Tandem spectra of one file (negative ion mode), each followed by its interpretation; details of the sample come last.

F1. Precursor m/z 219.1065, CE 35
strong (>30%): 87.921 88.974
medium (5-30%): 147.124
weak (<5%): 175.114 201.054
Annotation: Best ion formula, uncertain: C9H16NO5-. What was isolated is the M+1 isotope of that ion. RT = 1796 s

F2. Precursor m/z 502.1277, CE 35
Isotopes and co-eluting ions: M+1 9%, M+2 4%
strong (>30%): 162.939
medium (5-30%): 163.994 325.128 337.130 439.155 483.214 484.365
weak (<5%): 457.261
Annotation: Composition C21H25O14-; not identified further. What was isolated is the M+1 isotope of that ion. RT = 1936 s

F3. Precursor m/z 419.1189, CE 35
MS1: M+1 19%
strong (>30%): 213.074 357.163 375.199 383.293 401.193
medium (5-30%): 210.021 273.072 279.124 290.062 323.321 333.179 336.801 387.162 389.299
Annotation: Best ion formula, uncertain: C17H23O12-. Much of the strong signal is not assigned to this ion. RT = 1653 s

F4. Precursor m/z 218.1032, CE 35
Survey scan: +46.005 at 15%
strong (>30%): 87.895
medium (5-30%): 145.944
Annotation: Best ion formula, uncertain: C9H16NO5-. Much of the strong signal is not assigned to this ion. RT = 1803 s

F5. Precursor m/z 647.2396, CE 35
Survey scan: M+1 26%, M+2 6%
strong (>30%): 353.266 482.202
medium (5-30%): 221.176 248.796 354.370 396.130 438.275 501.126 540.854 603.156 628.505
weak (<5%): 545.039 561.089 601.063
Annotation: Tentative formulas, best first: C30H39N4O10S- (49% of fragment height). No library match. RT = 1727 s

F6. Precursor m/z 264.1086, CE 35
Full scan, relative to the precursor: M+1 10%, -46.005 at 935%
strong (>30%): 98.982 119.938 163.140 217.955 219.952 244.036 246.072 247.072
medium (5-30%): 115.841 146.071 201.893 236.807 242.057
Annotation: Best ion formula, uncertain: C10H18NO7-. This ion alone may not settle the call. Much of the strong signal is not assigned to this ion. RT = 1798 s

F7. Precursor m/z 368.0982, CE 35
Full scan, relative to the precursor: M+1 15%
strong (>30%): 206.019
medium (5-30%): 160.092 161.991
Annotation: Composition C16H18NO9-; not identified further. This scan alone may not settle the call. Much of the strong signal is not assigned to this ion. RT = 1614 s

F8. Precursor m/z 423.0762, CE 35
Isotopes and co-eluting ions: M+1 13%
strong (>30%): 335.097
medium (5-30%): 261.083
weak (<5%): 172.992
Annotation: Tentative formulas, best first: C20H15N4O5S- (66% of fragment height). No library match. RT = 1765 s

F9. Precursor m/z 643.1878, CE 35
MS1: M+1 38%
strong (>30%): 329.065 [C17H13O7-]
medium (5-30%): 308.113 313.078 [C10H17O11-] 625.299
weak (<5%): 309.160 624.348
Annotation: Best ion formula, uncertain: C28H35O17-. Confidence 0.87. RT = 1860 s

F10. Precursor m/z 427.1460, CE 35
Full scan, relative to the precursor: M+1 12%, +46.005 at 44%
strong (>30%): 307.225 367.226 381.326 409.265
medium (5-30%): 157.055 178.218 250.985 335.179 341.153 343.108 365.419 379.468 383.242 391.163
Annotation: Best ion formula, uncertain: C16H27O13-. This scan alone may not settle the call. Much of the strong signal is not assigned to this ion. RT = 1530 s

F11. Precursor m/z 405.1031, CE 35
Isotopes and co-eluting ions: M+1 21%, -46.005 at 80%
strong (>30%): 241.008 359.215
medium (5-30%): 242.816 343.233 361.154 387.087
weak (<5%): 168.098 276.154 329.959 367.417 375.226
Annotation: Best ion formula, uncertain: C16H21O12-. This ion alone may not settle the call. Much of the strong signal is not assigned to this ion. RT = 1944 s

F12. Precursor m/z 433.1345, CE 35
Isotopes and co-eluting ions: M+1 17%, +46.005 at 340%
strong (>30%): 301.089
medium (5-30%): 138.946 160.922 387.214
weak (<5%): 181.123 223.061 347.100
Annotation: Best ion formula, uncertain: C18H25O12-. This scan alone may not settle the call. Much of the strong signal is not assigned to this ion. RT = 1747 s

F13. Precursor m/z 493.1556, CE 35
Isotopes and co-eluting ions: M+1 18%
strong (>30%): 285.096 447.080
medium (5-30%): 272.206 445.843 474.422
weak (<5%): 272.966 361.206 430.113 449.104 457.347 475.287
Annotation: Best ion formula, uncertain: C20H29O14-. RT = 1770 s

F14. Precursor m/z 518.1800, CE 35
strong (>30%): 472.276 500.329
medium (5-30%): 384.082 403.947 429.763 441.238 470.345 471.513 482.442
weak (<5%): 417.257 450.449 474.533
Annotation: Best ion formula, uncertain: C19H33O16-. What was isolated is the M+1 isotope of that ion. The spectrum may be mixed. RT = 1602 s

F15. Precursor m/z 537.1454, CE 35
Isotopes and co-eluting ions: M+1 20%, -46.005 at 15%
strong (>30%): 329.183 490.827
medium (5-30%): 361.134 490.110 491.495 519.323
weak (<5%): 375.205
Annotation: Best ion formula, uncertain: C21H29O16-. This scan alone may not settle the call. Much of the strong signal is not assigned to this ion. RT = 1881 s

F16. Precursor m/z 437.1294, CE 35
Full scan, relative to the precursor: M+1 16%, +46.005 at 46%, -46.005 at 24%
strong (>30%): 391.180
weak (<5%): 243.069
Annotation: Best ion formula, uncertain: C17H25O13-. This scan alone may not settle the call. Much of the strong signal is not assigned to this ion. RT = 1886 s

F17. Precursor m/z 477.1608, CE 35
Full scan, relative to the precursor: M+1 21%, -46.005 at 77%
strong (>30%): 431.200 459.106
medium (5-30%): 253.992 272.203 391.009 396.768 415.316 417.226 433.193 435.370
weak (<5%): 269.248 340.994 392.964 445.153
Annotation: Best ion formula, uncertain: C20H29O13-. This ion alone may not settle the call. Much of the strong signal is not assigned to this ion. RT = 1978 s

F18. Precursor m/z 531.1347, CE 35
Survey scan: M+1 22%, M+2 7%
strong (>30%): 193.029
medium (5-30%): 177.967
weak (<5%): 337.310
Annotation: Tentative formulas, best first: C15H32O18P- (63% of fragment height); C26H29O8P2- (63% of fragment height). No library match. RT = 1867 s

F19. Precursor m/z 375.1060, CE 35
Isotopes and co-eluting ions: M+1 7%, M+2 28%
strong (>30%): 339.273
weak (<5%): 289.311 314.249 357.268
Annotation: Best ion formula, uncertain: C13H24ClO10-. This ion alone may not settle the call. Much of the strong signal is not assigned to this ion. RT = 1500 s

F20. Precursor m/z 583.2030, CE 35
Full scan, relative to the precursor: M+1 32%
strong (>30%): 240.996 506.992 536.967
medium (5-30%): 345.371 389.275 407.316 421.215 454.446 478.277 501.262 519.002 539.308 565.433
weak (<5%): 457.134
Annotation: Best ion formula, uncertain: C27H35O14-. This scan alone may not settle the call. Much of the strong signal is not assigned to this ion. RT = 1977 s

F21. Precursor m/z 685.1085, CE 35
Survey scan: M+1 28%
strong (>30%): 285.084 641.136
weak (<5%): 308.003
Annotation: Tentative formulas, best first: C28H29O18S- (76% of fragment height). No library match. RT = 1905 s

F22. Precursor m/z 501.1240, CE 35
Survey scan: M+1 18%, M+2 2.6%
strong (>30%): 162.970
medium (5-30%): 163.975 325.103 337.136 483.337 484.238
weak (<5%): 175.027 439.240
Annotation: Composition C21H25O14-; not identified further. This scan alone may not settle the call. Much of the strong signal is not assigned to this ion. RT = 1934 s

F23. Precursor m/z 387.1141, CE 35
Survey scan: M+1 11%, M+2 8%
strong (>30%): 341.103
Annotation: Best ion formula, uncertain: C13H23O13-. Much of the strong signal is not assigned to this ion. RT = 1508 s

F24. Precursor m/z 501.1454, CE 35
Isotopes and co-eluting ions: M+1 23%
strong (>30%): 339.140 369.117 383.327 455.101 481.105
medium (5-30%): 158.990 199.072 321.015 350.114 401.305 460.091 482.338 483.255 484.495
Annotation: Tentative formulas, best first: C24H26FN4O3S2- (47% of fragment height). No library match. RT = 1408 s

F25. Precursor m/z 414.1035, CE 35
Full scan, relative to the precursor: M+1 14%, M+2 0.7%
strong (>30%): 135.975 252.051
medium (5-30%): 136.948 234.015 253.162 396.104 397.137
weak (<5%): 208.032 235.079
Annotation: Composition C17H20NO11-; not identified further. This scan alone may not settle the call. Much of the strong signal is not assigned to this ion. RT = 2024 s

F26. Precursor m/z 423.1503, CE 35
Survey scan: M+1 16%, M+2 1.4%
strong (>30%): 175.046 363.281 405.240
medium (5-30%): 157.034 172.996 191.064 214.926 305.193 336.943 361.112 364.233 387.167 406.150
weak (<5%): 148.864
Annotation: Composition C17H27O12-; not identified further. This scan alone may not settle the call. Much of the strong signal is not assigned to this ion. RT = 1935 s

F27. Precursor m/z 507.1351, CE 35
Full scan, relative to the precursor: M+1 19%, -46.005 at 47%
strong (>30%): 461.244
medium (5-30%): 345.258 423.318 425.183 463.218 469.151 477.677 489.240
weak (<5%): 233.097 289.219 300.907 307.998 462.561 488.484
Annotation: Best ion formula, uncertain: C20H27O15-. Much of the strong signal is not assigned to this ion. RT = 2003 s

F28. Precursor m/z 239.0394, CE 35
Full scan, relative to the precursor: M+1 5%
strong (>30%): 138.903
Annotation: Reads as inorganic or metal-containing ion. Confidence 0.65. RT = 1628 s

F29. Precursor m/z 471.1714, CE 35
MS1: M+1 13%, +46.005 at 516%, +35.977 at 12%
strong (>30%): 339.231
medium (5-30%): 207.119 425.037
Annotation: Best ion formula, uncertain: C18H31O14-. This ion alone may not settle the call. Much of the strong signal is not assigned to this ion. RT = 1605 s

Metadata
Listed for the study as a whole: Petroselinum crispum, blank sample
Mass spectrometer: LTQ-FT (Thermo Fisher Scientific)
Sample: treatment: cultivation shelf grown, 34S labeled; organism: Petroselinum crispum; cultivar: Paramount; tissue: root
Project: LC-MS analysis of parsley
